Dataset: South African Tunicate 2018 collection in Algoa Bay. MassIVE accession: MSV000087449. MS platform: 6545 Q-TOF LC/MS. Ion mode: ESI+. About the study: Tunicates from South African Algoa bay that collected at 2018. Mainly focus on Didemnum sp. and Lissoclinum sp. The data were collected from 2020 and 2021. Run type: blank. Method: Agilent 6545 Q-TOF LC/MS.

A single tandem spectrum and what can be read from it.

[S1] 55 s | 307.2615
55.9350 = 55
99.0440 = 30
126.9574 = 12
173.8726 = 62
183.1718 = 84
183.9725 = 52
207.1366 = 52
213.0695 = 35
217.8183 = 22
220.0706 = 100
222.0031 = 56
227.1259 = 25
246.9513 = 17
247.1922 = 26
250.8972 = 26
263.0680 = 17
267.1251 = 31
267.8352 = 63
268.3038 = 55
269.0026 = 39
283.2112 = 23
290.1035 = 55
The ion is C18H36NaO2+. Another ion of the same compound would help confirm this. Much of the strong signal is not assigned to this ion.
